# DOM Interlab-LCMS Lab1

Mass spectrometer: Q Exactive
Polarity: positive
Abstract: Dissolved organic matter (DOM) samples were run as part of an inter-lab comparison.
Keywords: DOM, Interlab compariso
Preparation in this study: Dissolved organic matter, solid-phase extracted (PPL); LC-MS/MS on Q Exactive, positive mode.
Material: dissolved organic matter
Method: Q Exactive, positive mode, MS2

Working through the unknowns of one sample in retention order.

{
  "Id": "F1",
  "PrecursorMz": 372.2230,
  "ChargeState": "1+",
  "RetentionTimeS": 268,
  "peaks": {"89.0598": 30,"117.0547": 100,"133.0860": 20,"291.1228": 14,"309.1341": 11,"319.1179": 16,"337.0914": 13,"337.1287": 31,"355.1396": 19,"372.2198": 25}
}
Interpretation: Tentatively COC(=O)COCCOCCOCCOCCOCCOCCO or a related isomer (C15H30O9, [M+NH4]+). Estimated probability 0.51.
Structure candidates for C15H30O9 [M+NH4]+, most likely first: COC(=O)COCCOCCOCCOCCOCCOCCO, p=0.17; O=C(O)CCOCCOCCOCCOCCOCCOCCO, p=0.04; something else, p=0.79
Fragment ions: 89.0598 C4H9O2+; 117.0547 C5H9O3+; 133.0860 C6H13O3+; 372.2198 precursor

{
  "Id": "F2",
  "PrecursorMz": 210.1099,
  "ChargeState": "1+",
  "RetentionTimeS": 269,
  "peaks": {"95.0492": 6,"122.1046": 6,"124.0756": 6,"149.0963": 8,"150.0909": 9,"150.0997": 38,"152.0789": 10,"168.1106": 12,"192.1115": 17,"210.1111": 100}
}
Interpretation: Composition C9H17NNaO3+; not identified further. This ion alone may not settle the call.

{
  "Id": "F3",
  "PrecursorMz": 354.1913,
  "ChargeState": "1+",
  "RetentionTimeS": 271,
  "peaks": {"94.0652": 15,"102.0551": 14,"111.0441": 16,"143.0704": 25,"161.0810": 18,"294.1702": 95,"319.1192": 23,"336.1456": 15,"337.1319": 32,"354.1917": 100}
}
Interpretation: Tentative composition C18H28NO6+. This scan alone may not settle the call. Estimated probability 0.75.
Fragment ions: 94.0652 C6H8N+; 102.0551 C4H8NO2+; 111.0441 C6H7O2+; 143.0704 C7H11O3+; 161.0810 C7H13O4+ (C11H15NO2 lost); 294.1702 C16H24NO4+ (C2H4O2 lost); 354.1917 precursor

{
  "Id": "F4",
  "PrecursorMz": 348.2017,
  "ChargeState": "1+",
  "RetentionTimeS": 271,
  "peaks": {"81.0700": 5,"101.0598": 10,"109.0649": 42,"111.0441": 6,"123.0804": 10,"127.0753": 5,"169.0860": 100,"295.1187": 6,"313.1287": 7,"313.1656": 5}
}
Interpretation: C16H30NO7+; most likely C16H26O7 as [M+NH4]+. No structure assigned. Estimated probability 0.86.
Fragment ions: 81.0700 C6H9+; 101.0598 C5H9O2+; 109.0649 C7H9O+; 111.0441 C6H7O2+; 123.0804 C8H11O+; 127.0753 C7H11O2+; 169.0860 C9H13O3+ (C7H17NO4 lost); 313.1656 C16H25O6+ (H2O + NH3 lost)

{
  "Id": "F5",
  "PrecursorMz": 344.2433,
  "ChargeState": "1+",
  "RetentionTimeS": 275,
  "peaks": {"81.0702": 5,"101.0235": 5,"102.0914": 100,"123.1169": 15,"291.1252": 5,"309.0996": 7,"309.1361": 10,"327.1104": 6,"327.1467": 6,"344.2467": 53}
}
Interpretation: Fragments with one fitting formula: 123.1169 C9H15+, 102.0914 C5H12NO+, 101.0235 C4H5O3+, 81.0702 C6H9+. Tentative formulas, best first: C18H34NO5+, score 0.35. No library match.

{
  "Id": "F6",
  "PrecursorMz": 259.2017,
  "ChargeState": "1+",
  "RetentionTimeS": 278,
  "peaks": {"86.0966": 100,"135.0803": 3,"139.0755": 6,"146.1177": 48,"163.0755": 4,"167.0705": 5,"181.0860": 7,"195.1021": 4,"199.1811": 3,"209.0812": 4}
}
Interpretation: [M+H]+ of C13H26N2O3; probably Leu-leu-ome, COC(=O)C(CC(C)C)NC(=O)C(N)CC(C)C or a near isomer. Estimated probability 0.74.
Structure candidates for C13H26N2O3 [M+H]+, most likely first: Leu-leu-ome, COC(=O)C(CC(C)C)NC(=O)C(N)CC(C)C, p=0.50; something else, p=0.50
Fragment ions: 86.0966 C5H12N+ (C8H15NO3 lost); 139.0755 C8H11O2+ (C5H16N2O lost); 146.1177 C7H16NO2+ (C6H11NO lost)

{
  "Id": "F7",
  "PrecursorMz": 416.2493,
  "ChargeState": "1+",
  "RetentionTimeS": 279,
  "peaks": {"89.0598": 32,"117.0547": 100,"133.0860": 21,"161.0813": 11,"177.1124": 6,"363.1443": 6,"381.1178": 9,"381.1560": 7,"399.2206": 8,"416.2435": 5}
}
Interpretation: Tentatively COC(=O)COCCOCCOCCOCCOCCOCCOCCO or a related isomer (C17H34O10, [M+NH4]+). Estimated probability 0.52.
Structure candidates for C17H34O10 [M+NH4]+, most likely first: COC(=O)COCCOCCOCCOCCOCCOCCOCCO, p=0.38; something else, p=0.62
Fragment ions: 89.0598 C4H9O2+; 117.0547 C5H9O3+; 133.0860 C6H13O3+; 161.0813 C7H13O4+; 177.1124 C8H17O4+

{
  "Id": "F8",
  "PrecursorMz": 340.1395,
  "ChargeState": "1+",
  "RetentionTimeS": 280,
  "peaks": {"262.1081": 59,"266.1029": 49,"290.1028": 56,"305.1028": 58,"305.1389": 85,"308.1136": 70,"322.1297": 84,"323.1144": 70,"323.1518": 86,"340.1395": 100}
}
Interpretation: Composition C16H22NO7+; not identified further. Estimated probability 1.00.
Fragment ions: 262.1081 C14H16NO4+ (C2H6O3 lost); 266.1029 C13H16NO5+ (C3H6O2 lost); 290.1028 C15H16NO5+ (CH6O2 lost); 305.1028 C16H17O6+ (H2O + NH3 lost); 308.1136 C15H18NO6+ (CH4O lost); 322.1297 C16H20NO6+ (H2O lost); 340.1395 precursor
